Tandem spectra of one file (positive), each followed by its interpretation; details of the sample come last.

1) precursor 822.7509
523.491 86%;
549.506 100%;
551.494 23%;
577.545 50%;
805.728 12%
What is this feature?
Tentative composition C51H100NO6+. Observed at 27.6 min.

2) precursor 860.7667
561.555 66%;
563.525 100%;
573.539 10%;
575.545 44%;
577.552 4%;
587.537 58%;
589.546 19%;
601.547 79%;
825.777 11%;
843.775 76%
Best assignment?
Tentative composition C54H102NO6+. Observed at 27.4 min.

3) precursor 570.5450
93.069 5% <C7H9+>;
95.085 37% <C7H11+>;
97.101 10% <C7H13+>;
109.101 24% <C8H13+>;
111.117 7% <C8H15+>;
121.101 19% <C9H13+>;
123.117 12% <C9H15+>;
135.117 19% <C10H15+>;
137.132 6% <C10H17+>;
149.132 9% <C11H17+>;
225.221 17% <C15H29O+>;
254.286 10%;
272.296 20%;
570.547 100% <C35H72NO4+ precursor>
Best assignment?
Tentative composition C35H72NO4+. A better scan would help confirm this. Confidence 0.66. Observed at 27.5 min.

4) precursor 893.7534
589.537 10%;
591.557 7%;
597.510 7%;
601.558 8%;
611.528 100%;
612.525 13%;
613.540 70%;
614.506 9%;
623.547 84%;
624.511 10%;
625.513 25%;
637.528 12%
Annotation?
Ion formula C56H102NaO6+; adduct and structure open. A better scan would help confirm this. Observed at 27.9 min.

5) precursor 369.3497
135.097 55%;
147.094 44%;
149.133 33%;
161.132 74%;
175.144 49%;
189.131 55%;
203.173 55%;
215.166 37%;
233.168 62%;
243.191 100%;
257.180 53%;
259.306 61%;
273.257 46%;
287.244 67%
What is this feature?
Tentative composition C27H45+. A better scan would help confirm this. Some main peaks are unassigned, so the spectrum may be mixed. Observed at 28.1 min.

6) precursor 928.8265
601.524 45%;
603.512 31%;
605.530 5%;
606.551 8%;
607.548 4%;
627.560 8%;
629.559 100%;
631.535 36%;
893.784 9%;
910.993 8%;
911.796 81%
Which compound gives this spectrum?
Tentative composition C59H110NO6+. A better scan would help confirm this. Observed at 28.1 min.

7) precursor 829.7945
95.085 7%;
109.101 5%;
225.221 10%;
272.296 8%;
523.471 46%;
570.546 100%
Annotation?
Small ions: 109.101 C8H13+, 95.085 C7H11+. No formula scored well. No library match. Observed at 27.7 min.

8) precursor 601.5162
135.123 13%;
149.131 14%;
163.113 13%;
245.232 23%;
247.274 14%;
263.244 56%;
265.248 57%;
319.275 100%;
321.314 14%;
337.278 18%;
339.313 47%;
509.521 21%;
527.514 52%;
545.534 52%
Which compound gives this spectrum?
Tentative composition C39H69O4+. Some main peaks are unassigned, so the spectrum may be mixed. Observed at 27.6 min.

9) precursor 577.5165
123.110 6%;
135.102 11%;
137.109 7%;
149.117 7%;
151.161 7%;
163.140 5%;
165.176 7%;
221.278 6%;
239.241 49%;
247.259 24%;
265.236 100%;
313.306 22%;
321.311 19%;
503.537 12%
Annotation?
Ion formula C37H69O4+; adduct and structure open. A better scan would help confirm this. Observed at 28.0 min.

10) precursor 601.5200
93.069 17% <C7H9+>;
95.085 66% <C7H11+>;
97.101 19% <C7H13+>;
107.085 17% <C8H11+>;
109.101 41% <C8H13+>;
121.101 34% <C9H13+>;
123.117 24% <C9H15+>;
135.117 31% <C10H15+>;
137.132 13% <C10H17+>;
149.132 18% <C11H17+>;
163.148 12% <C12H19+>;
263.237 22% <C18H31O+>;
265.253 16% <C18H33O+>;
601.518 100% <C39H69O4+ precursor>
Best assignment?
C39H69O4+; most likely C39H70O5 as [M+H-H2O]+. No structure assigned. Confidence 0.85. Observed at 27.2 min.

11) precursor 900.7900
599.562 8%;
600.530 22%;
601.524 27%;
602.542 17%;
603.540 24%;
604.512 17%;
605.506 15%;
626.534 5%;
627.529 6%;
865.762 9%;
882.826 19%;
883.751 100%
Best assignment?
Ion formula C57H104NO6+; adduct and structure open. What was isolated is the M+2 isotope of that ion. Observed at 27.4 min.

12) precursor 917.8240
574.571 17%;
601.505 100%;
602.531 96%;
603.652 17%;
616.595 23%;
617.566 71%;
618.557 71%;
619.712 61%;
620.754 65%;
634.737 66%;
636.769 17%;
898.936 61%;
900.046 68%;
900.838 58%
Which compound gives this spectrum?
Tentative composition C57H109N2O6+. A better scan would help confirm this. Observed at 28.0 min.

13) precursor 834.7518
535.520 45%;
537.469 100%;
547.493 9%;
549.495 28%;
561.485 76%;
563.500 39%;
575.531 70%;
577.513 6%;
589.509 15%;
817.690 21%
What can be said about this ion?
Ion formula C52H100NO6+; adduct and structure open. Observed at 27.4 min.

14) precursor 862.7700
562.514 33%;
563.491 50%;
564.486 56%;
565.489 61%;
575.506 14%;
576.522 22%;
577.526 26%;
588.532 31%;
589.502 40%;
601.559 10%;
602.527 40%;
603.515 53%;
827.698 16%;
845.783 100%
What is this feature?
Tentative composition C54H102NO6+. What was isolated is the M+2 isotope of that ion. Observed at 27.4 min.

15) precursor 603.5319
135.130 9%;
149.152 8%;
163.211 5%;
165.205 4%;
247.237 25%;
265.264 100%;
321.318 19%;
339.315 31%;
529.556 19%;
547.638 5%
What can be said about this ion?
Tentative composition C39H71O4+. Observed at 28.0 min.

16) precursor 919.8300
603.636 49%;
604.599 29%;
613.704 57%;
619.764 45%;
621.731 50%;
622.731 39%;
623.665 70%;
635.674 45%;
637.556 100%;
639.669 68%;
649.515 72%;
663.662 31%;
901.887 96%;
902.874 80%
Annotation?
Tentative composition C57H109N2O6+. What was isolated is the M+2 isotope of that ion. Observed at 28.1 min.

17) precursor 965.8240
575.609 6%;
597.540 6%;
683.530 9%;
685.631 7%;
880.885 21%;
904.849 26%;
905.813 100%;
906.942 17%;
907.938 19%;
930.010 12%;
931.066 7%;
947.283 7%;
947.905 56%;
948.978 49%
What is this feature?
Tentative composition C61H109N2O6+. This ion alone may not settle the call. Observed at 27.5 min.

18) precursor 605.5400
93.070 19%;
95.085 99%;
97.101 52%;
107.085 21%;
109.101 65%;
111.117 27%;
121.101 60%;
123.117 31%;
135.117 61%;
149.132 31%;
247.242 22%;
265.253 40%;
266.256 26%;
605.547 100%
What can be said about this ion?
Small ions: 149.132 C11H17+, 135.117 C10H15+, 123.117 C9H15+, 121.101 C9H13+, 111.117 C8H15+, 109.101 C8H13+, 107.085 C8H11+, 97.101 C7H13+, 95.085 C7H11+, 93.070 C7H9+. No formula scored well. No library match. Observed at 28.1 min.

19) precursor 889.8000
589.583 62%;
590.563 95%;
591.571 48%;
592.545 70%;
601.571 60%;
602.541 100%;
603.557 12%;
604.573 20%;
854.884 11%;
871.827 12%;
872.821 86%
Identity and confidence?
Tentative composition C56H106NO6+. What was isolated is the M+1 isotope of that ion. Observed at 27.7 min.

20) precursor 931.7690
599.592 14%;
625.604 37%;
626.618 6%;
627.627 44% <C40H83O4+>;
628.601 7%;
647.624 60%;
648.671 12%;
649.610 100%;
650.581 17%;
651.620 7%;
675.598 27%;
676.599 5%
Best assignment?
C59H104NaO6+; most likely C59H104O6 as [M+Na]+. No structure assigned. Likely class: Glycerolipids. A better scan would help confirm this. Confidence 0.90. Observed at 27.9 min.

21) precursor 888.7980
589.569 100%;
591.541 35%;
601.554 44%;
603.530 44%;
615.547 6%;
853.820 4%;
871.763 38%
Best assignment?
Ion formula C56H106NO6+; adduct and structure open. Observed at 27.8 min.

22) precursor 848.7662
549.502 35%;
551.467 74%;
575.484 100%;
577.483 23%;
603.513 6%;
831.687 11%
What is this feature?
Ion formula C53H102NO6+; adduct and structure open. A better scan would help confirm this. Observed at 27.7 min.

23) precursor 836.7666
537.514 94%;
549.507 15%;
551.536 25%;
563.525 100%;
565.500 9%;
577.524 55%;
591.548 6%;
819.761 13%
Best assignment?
Ion formula C52H102NO6+; adduct and structure open. A better scan would help confirm this. Observed at 27.8 min.

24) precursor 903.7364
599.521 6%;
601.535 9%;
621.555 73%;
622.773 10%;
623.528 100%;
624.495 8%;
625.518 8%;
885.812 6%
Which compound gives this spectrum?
Ion formula C57H100NaO6+; adduct and structure open. A better scan would help confirm this. Observed at 27.2 min.

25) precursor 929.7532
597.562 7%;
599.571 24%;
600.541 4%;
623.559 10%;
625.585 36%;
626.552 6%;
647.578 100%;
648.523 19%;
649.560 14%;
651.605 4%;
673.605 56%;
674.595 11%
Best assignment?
Ion formula C59H102NaO6+; adduct and structure open. A better scan would help confirm this. Observed at 27.5 min.

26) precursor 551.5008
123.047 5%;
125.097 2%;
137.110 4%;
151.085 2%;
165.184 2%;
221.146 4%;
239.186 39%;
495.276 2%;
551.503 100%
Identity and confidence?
Ion formula C35H67O4+; adduct and structure open. A better scan would help confirm this. Observed at 28.1 min.

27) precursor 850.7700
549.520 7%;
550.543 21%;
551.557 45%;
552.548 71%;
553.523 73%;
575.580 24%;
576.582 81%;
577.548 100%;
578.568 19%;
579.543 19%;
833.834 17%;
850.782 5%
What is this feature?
Tentative composition C53H102NO6+. What was isolated is the M+2 isotope of that ion. Observed at 27.7 min.

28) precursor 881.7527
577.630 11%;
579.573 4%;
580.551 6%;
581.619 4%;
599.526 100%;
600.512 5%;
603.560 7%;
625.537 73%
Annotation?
Ion formula C55H102NaO6+; adduct and structure open. A better scan would help confirm this. Observed at 28.0 min.

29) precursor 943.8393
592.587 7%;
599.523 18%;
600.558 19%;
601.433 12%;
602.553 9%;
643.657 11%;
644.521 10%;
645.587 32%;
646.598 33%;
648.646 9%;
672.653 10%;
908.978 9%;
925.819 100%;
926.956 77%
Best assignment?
Tentative composition C59H111N2O6+. This ion alone may not settle the call. Observed at 28.1 min.

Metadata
Organism: Homo sapiens
Instrument: LTQ Velos ETD
Sample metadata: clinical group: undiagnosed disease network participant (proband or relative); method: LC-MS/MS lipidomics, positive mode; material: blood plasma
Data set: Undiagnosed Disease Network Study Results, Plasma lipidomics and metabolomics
